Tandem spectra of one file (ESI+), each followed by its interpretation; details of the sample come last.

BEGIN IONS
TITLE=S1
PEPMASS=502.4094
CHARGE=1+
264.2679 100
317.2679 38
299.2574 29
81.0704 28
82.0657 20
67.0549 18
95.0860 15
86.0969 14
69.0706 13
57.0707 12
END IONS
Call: Ion formula probably C28H56NO6+. RT 816 s.

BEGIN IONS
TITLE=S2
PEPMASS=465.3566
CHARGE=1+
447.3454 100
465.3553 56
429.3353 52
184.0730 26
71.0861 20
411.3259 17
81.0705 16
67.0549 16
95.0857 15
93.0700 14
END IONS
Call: Neutral losses: 3 H2O to 411.3259. By mass alone: 95.0857 C7H11+, 93.0700 C7H9+, 81.0705 C6H9+, 71.0861 C5H11+, 67.0549 C5H7+. RT 823 s.

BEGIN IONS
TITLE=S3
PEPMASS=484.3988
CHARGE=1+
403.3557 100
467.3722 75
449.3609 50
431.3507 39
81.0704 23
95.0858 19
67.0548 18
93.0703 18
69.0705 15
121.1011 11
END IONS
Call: Ion formula probably C28H54NO5+. RT 829 s.

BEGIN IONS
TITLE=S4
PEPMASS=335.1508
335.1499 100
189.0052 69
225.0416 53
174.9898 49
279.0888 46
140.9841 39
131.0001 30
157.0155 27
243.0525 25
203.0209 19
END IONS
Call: Likely nickel adduct ion: NiC18H29O2+. Confidence 0.88. RT 830 s.

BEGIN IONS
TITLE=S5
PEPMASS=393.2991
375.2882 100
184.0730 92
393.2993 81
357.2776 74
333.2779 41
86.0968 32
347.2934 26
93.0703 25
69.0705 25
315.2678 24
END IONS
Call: By mass alone: 93.0703 C7H9+, 86.0968 C5H12N+, 69.0705 C5H9+. RT 834 s.

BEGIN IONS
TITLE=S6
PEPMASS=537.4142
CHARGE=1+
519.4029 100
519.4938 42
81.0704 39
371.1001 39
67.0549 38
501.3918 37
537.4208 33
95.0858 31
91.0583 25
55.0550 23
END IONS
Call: By mass alone: 95.0858 C7H11+, 81.0704 C6H9+, 67.0549 C5H7+. RT 835 s.

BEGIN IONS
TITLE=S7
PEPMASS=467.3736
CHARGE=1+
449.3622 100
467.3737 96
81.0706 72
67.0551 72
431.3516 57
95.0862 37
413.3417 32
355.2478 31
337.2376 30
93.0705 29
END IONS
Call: By mass alone: 95.0862 C7H11+, 93.0705 C7H9+. RT 844 s.

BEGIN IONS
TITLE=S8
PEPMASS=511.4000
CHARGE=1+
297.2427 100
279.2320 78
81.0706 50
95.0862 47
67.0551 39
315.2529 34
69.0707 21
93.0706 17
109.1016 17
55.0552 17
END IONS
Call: By mass alone: 109.1016 C8H13+, 95.0862 C7H11+, 93.0706 C7H9+. RT 845 s.

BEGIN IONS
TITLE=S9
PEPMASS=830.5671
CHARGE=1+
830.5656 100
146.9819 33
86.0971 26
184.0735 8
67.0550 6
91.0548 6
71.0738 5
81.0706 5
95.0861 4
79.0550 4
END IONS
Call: Likely the lipid PC 38:5 (C46H82NO8P, [M+Na]+). Confidence 0.82. RT 851 s.
Assigned peaks: 67.0550 C5H7+; 79.0550 C6H7+; 81.0706 C6H9+; 86.0971 C5H12N+; 91.0548 C7H7+; 95.0861 C7H11+; 146.9819 C2H5NaO4P+; 830.5656 precursor

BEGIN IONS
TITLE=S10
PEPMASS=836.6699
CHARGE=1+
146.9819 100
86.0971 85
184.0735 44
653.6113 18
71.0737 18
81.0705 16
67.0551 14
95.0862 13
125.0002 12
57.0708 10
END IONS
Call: By mass alone: 95.0862 C7H11+, 86.0971 C5H12N+, 81.0705 C6H9+. RT 852 s.

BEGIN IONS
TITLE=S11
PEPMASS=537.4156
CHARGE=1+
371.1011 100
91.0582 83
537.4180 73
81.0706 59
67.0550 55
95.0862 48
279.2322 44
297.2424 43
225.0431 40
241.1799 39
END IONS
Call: By mass alone: 95.0862 C7H11+, 81.0706 C6H9+. RT 858 s.

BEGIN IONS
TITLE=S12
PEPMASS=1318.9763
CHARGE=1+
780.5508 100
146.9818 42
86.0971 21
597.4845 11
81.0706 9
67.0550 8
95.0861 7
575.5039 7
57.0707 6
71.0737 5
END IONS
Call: By mass alone: 95.0861 C7H11+, 86.0971 C5H12N+, 81.0706 C6H9+. RT 865 s.

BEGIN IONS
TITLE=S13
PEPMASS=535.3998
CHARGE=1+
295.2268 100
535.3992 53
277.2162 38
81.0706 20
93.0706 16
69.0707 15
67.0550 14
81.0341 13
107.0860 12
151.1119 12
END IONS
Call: Ion formula probably C32H55O6+. Confidence 0.74. RT 872 s.
Assigned peaks: 67.0550 C5H7+; 69.0707 C5H9+; 81.0341 C5H5O+; 81.0706 C6H9+; 93.0706 C7H9+; 107.0860 C8H11+; 151.1119 C10H15O+; 277.2162 C18H29O2+; 295.2268 C18H31O3+; 535.3992 precursor

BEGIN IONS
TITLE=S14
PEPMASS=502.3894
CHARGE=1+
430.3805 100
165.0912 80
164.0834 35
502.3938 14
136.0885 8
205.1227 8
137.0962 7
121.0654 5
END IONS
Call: Ranked ion formulas (unconfirmed): C31H52NO4+ 0.47. By mass alone: 137.0962 C9H13O+. RT 873 s.

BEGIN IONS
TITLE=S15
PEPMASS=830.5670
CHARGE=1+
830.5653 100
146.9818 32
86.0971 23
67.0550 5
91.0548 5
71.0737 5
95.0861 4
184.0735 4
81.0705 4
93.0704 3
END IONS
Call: Likely the lipid PC 38:5 (C46H82NO8P, [M+Na]+). Confidence 0.82. RT 875 s.
Assigned peaks: 67.0550 C5H7+; 81.0705 C6H9+; 86.0971 C5H12N+; 91.0548 C7H7+; 93.0704 C7H9+; 95.0861 C7H11+; 146.9818 C2H5NaO4P+; 830.5653 precursor

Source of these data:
Organism or sample type: Homo sapiens
Study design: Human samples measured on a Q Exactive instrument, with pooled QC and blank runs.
Method: Q Exactive
Dataset: data grenoble-08-06-2020-blabla
Tags: chu
Accession: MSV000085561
